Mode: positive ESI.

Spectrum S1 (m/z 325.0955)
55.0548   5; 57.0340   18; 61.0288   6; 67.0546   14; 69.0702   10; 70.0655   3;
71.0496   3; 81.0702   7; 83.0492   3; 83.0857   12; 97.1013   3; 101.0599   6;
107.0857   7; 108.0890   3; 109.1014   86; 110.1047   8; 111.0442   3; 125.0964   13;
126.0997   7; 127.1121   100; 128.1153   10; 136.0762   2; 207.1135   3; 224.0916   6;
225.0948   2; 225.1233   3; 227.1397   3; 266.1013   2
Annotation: By mass alone: 127.1121 C8H15O+, 125.0964 C8H13O+, 109.1014 C8H13+, 107.0857 C8H11+, 101.0599 C5H9O2+, 83.0857 C6H11+, 81.0702 C6H9+, 69.0702 C5H9+, 67.0546 C5H7+, 61.0288 C2H5O2+, 57.0340 C3H5O+. Ranked ion formulas (unconfirmed): C12H21O8S+ (score 0.42, explains 79%); C15H18ClN2O4+ (score 0.30, explains 87%). RT 1.1 min.

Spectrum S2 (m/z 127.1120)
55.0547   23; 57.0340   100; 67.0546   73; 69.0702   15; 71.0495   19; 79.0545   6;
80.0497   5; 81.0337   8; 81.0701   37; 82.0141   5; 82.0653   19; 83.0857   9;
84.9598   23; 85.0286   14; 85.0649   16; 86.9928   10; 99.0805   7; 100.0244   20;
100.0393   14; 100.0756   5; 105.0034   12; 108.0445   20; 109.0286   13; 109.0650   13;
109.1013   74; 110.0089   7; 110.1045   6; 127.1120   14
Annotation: Likely formula C8H14O ([M+H]+, ion C8H15O+). Estimated probability 0.75. RT 0.7 min.
Assigned peaks: 55.0547: C4H7+ (loss of C4H8O); 57.0340: C3H5O+ (loss of C5H10); 67.0546: C5H7+ (loss of C3H8O); 69.0702: C5H9+ (loss of C3H6O); 71.0495: C4H7O+ (loss of C4H8); 79.0545: C6H7+ (loss of C2H8O); 81.0701: C6H9+ (loss of C2H6O); 83.0857: C6H11+ (loss of C2H4O); 85.0649: C5H9O+ (loss of C3H6); 99.0805: C6H11O+ (loss of C2H4); 109.1013: C8H13+ (loss of H2O); 127.1120: precursor
Ranked candidates for C8H14O [M+H]+: octenal, CCCCCC=CC=O 0.08; Oct-1-en-3-one, C=CC(=O)CCCCC 0.05; 2-ethyl-2-hexenal, CCCC=C(C=O)CC 0.04; none of these 0.83

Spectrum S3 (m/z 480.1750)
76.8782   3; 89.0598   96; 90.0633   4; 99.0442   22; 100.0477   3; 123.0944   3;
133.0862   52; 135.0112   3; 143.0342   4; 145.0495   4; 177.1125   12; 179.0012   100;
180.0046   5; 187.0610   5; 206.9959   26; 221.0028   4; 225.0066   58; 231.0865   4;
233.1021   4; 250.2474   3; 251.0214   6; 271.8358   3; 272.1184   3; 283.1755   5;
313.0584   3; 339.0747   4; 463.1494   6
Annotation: [M+NH4]+ of C16H30O13S; a weak lead is O=C(O)CC(C(=O)OCCOCCOCCOCCOCCOCCO)S(=O)(=O)O or something close to it. Estimated probability 0.50. RT 1.7 min.
Assigned peaks: 89.0598: C4H9O2+; 99.0442: C5H7O2+; 133.0862: C6H13O3+; 143.0342: C6H7O4+; 145.0495: C6H9O4+; 177.1125: C8H17O4+; 179.0012: C5H7O5S+; 187.0610: C8H11O5+; 206.9959: C6H7O6S+; 225.0066: C6H9O7S+; 233.1021: C10H17O6+; 283.1755: C12H27O7+; 463.1494: C16H31O13S+ (loss of NH3)
Ranked candidates for C16H30O13S [M+NH4]+: O=C(O)CC(C(=O)OCCOCCOCCOCCOCCOCCO)S(=O)(=O)O 0.30; none of these 0.70

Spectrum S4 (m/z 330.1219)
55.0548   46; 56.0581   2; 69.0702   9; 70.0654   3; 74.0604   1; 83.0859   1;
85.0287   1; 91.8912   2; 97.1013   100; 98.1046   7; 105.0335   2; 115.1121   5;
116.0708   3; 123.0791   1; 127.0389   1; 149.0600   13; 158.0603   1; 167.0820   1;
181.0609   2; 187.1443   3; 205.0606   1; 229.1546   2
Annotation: Best ion formula, uncertain: C14H21ClN3O4+. Likely class: Benzene and substituted derivatives. Estimated probability 0.81. RT 1.7 min.
Assigned peaks: 55.0548: C4H7+; 69.0702: C5H9+; 97.1013: C7H13+; 115.1121: C7H15O+; 149.0600: C9H9O2+

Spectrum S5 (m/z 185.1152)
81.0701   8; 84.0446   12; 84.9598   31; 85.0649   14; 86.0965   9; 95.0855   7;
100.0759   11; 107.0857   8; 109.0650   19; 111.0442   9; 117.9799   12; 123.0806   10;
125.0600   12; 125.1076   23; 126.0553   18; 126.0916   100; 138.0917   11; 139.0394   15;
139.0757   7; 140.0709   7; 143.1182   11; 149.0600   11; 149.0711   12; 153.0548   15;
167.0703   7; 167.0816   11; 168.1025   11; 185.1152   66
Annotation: Composition C8H18NaO3+; not identified further. This ion alone may not settle the call. Much of the strong signal is not assigned to this ion. RT 0.7 min.

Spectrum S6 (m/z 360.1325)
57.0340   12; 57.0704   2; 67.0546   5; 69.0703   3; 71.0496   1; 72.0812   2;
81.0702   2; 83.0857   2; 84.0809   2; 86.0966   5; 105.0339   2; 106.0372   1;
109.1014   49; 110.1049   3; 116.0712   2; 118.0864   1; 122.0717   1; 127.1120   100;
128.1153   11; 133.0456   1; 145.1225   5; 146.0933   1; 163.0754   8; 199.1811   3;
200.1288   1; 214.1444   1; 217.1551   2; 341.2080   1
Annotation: By mass alone: 145.1225 C8H17O2+, 127.1120 C8H15O+, 109.1014 C8H13+, 86.0966 C5H12N+, 67.0546 C5H7+, 57.0340 C3H5O+. Ranked ion formulas (unconfirmed): C12H26NO9S+ (score 0.43, explains 82%). RT 1.9 min.

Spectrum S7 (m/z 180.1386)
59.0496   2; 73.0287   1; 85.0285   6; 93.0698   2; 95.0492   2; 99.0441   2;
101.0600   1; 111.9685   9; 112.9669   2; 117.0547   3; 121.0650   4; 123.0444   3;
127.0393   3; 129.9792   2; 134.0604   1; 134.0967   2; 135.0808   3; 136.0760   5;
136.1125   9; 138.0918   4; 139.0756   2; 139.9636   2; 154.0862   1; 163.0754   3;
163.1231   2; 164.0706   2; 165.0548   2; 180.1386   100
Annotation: Neutral losses: C3H6 to 138.0918, C2H7N to 135.0808, C2H6O to 134.0967, C3H9N to 121.0650. By mass alone: 138.0918 C8H12NO+, 136.1125 C9H14N+, 136.0760 C8H10NO+, 135.0808 C9H11O+, 134.0967 C9H12N+, 121.0650 C8H9O+, 95.0492 C6H7O+, 93.0698 C7H9+, 59.0496 C3H7O+. Often a marker: 136.0760 (tyrosine immonium); isomers are possible. RT 0.8 min.

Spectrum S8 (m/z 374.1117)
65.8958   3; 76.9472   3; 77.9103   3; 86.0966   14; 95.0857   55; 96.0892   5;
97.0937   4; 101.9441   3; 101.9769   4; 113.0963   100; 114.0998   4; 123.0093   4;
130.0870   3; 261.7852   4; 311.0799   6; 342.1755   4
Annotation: By mass alone: 113.0963 C7H13O+, 95.0857 C7H11+, 86.0966 C5H12N+. Ranked ion formulas (unconfirmed): C12H24NO10S+ (score 0.21, explains 59%). RT 1.6 min.

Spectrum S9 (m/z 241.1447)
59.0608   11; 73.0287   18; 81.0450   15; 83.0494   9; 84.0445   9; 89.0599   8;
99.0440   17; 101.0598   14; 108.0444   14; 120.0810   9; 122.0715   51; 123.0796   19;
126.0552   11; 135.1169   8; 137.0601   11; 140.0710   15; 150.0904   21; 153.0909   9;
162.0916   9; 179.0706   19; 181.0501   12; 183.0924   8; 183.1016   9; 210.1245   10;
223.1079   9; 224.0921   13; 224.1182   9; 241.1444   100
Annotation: Best ion formula, uncertain: C14H17N4+. A better scan would help confirm this. RT 1.6 min.

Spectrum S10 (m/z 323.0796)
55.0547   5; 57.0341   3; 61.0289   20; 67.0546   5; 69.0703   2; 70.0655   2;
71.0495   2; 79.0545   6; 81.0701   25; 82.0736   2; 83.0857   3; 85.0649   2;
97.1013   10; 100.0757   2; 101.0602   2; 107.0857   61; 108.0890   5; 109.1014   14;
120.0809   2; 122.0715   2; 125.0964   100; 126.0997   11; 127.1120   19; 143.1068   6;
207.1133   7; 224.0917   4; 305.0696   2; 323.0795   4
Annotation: Ranked ion formulas (unconfirmed): C15H16ClN2O4+ (score 0.58, explains 89%). The first would be C15H15ClN2O4 as [M+H]+. Under C15H16ClN2O4+: main product ions: 224.0917 C11H14NO4+, 207.1133 C11H15N2O2+, 125.0964 C8H13O+, 109.1014 C8H13+, 107.0857 C8H11+, 97.1013 C7H13+, 81.0701 C6H9+, 79.0545 C6H7+, 67.0546 C5H7+, 61.0289 C2H5O2+, 55.0547 C4H7+. RT 1.1 min.

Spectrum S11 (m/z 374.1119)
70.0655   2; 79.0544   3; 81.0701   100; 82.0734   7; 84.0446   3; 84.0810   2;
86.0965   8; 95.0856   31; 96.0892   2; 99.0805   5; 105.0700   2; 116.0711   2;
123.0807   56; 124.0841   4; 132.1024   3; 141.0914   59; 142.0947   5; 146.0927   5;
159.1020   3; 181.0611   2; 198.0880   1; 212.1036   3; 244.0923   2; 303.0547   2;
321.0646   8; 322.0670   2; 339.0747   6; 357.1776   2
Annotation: By mass alone: 141.0914 C8H13O2+, 123.0807 C8H11O+, 95.0856 C7H11+, 86.0965 C5H12N+, 81.0701 C6H9+. Ranked ion formulas (unconfirmed): C15H21ClN3O6+ (score 0.23, explains 87%). RT 0.9 min.

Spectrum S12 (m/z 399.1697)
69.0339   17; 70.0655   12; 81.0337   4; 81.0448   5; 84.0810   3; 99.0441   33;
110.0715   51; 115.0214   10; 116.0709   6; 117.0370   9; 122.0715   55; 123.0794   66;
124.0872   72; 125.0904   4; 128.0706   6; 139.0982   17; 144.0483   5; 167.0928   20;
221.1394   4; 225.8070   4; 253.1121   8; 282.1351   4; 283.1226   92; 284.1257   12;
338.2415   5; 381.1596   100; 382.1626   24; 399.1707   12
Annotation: Neutral losses: H2O to 381.1596. Ranked ion formulas (unconfirmed): C17H27N4O5S+ (score 0.56, explains 92%). The first would be C17H26N4O5S as [M+H]+. Under C17H27N4O5S+: fragments: 381.1596 C17H25N4O4S+, 283.1226 C12H19N4O2S+, 282.1351 C14H20NO5+, 253.1121 C11H17N4OS+, 167.0928 C7H11N4O+, 144.0483 C6H10NOS+, 139.0982 C6H11N4+, 128.0706 C6H10NO2+, 124.0872 C6H10N3+, 122.0715 C6H8N3+, 117.0370 C5H9OS+, 116.0709 C5H10NO2+, 115.0214 C5H7OS+, 110.0715 C5H8N3+, 99.0441 C5H7O2+, 81.0448 C4H5N2+, 70.0655 C4H8N+, 69.0339 C4H5O+. RT 0.8 min.

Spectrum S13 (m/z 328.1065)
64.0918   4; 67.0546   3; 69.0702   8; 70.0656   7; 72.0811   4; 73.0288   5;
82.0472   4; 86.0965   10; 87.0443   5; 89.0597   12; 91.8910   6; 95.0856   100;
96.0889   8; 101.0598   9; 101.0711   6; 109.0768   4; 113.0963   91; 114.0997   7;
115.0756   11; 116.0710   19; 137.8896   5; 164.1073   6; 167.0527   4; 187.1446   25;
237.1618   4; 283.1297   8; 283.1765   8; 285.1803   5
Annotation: By mass alone: 164.1073 C10H14NO+, 116.0710 C5H10NO2+, 115.0756 C6H11O2+, 113.0963 C7H13O+, 101.0711 C4H9N2O+, 101.0598 C5H9O2+, 95.0856 C7H11+, 89.0597 C4H9O2+, 87.0443 C4H7O2+, 86.0965 C5H12N+, 73.0288 C3H5O2+, 70.0656 C4H8N+, 69.0702 C5H9+. RT 1.4 min.

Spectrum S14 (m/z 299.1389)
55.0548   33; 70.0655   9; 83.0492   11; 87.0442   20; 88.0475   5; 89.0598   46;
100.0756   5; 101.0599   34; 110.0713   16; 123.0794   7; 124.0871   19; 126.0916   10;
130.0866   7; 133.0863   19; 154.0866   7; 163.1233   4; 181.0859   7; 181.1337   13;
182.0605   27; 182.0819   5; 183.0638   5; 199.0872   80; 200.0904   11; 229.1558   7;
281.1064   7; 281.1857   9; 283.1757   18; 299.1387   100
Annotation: By mass alone: 163.1233 C10H15N2+, 154.0866 C8H12NO2+, 133.0863 C6H13O3+, 130.0866 C6H12NO2+, 126.0916 C7H12NO+, 124.0871 C6H10N3+, 110.0713 C5H8N3+, 101.0599 C5H9O2+, 100.0756 C5H10NO+, 89.0598 C4H9O2+, 87.0442 C4H7O2+, 83.0492 C5H7O+, 70.0655 C4H8N+, 55.0548 C4H7+. Often a marker: 133.0863 (polyethylene glycol unit), 110.0713 (histidine immonium), 89.0598 (polyethylene glycol unit); isomers are possible. RT 1.3 min.

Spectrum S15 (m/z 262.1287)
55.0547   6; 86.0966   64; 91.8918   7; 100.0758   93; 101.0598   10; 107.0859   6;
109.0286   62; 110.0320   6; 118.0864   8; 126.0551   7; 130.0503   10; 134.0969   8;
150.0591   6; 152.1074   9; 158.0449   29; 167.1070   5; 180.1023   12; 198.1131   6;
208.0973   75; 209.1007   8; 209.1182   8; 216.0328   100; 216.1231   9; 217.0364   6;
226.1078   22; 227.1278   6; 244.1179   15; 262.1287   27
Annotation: Likely formula C11H19NO6 ([M+H]+, ion C11H20NO6+). Estimated probability 0.93. RT 1.2 min.
Assigned peaks: 55.0547: C4H7+; 86.0966: C5H12N+; 100.0758: C5H10NO+; 101.0598: C5H9O2+; 107.0859: C8H11+; 109.0286: C6H5O2+; 118.0864: C5H12NO2+; 126.0551: C6H8NO2+; 130.0503: C5H8NO3+; 134.0969: C9H12N+; 152.1074: C9H14NO+; 158.0449: C6H8NO4+; 167.1070: C10H15O2+ (loss of CH5NO4); 180.1023: C10H14NO2+ (loss of CH6O4); 198.1131: C10H16NO3+ (loss of CH2O2 + H2O); 208.0973: C11H14NO3+ (loss of 3 H2O); 216.1231: C10H18NO4+ (loss of CH2O2); 226.1078: C11H16NO4+ (loss of 2 H2O); 244.1179: C11H18NO5+ (loss of H2O); 262.1287: precursor
Ranked candidates for C11H19NO6 [M+H]+: CC(O)(CC(=O)O)CC(=O)NCCCCC(=O)O (in silico) 0.14; none of these 0.86

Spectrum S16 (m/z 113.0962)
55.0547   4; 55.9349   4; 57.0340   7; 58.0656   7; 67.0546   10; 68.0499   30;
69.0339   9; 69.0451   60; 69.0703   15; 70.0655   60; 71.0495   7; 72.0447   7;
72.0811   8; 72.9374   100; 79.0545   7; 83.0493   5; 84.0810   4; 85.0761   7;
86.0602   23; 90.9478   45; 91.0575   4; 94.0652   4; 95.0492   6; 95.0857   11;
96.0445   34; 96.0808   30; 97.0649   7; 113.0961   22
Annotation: Neutral losses: H2O to 95.0857. By mass alone: 97.0649 C6H9O+, 95.0857 C7H11+, 85.0761 C4H9N2+, 72.0811 C4H10N+, 71.0495 C4H7O+, 70.0655 C4H8N+, 69.0703 C5H9+, 69.0451 C3H5N2+, 69.0339 C4H5O+, 68.0499 C4H6N+, 67.0546 C5H7+, 58.0656 C3H8N+, 57.0340 C3H5O+. Often a marker: 70.0655 (proline immonium); isomers are possible. RT 1.9 min.

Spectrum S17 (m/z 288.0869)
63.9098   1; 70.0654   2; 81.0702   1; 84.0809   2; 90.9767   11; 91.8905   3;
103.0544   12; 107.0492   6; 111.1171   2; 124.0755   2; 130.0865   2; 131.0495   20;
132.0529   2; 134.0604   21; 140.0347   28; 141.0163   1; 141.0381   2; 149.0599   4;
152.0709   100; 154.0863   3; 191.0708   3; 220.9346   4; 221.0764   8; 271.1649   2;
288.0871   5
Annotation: Likely formula C15H13NO5 ([M+H]+, ion C15H14NO5+). Estimated probability 0.74. RT 1.6 min.
Assigned peaks: 103.0544: C8H7+; 107.0492: C7H7O+; 131.0495: C9H7O+; 134.0604: C8H8NO+; 140.0347: C6H6NO3+; 149.0599: C9H9O2+; 152.0709: C8H10NO2+; 288.0871: precursor
Ranked candidates for C15H13NO5 [M+H]+: O=C(OC(Cc1ccccc1)C(=O)O)c1cccnc1O (in silico) 0.19; none of these 0.81

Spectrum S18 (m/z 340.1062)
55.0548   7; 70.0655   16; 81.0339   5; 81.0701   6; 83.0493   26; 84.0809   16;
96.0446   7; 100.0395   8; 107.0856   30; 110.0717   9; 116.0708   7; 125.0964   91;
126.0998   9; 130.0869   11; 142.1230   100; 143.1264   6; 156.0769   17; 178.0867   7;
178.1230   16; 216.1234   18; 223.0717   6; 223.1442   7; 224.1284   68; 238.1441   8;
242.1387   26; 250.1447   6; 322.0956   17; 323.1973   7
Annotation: Neutral losses: H2O to 322.0956. By mass alone: 156.0769 C6H10N3O2+, 142.1230 C8H16NO+, 130.0869 C6H12NO2+, 125.0964 C8H13O+, 116.0708 C5H10NO2+, 110.0717 C5H8N3+, 107.0856 C8H11+, 100.0395 C4H6NO2+, 96.0446 C5H6NO+, 84.0809 C5H10N+, 83.0493 C5H7O+, 81.0701 C6H9+, 81.0339 C5H5O+, 70.0655 C4H8N+, 55.0548 C4H7+. Often a marker: 84.0809 (lysine or pipecolate immonium), 70.0655 (proline immonium); isomers are possible. Ranked ion formulas (unconfirmed): C15H19ClN3O4+ (score 0.30, explains 85%); C14H19N3O5P+ (score 0.18, explains 85%). RT 0.8 min.

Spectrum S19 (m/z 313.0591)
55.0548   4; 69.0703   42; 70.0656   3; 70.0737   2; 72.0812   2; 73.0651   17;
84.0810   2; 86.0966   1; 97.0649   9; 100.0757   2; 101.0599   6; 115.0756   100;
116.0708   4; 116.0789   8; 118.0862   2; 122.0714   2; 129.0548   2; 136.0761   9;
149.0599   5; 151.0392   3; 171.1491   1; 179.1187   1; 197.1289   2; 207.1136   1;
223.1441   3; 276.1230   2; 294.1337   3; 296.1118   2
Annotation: Likely formula C10H16O9S ([M+H]+, ion C10H17O9S+). This ion alone may not settle the call. Estimated probability 0.76. RT 1.0 min.
Assigned peaks: 55.0548: C4H7+; 69.0703: C5H9+; 73.0651: C4H9O+; 97.0649: C6H9O+; 101.0599: C5H9O2+; 115.0756: C6H11O2+; 149.0599: C9H9O2+

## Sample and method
Species: Homo sapiens
Acquired on: Q Exactive
Study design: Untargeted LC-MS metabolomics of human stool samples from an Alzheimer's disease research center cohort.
Material: stool
Title: U19 Stanford ADRC Samples
MassIVE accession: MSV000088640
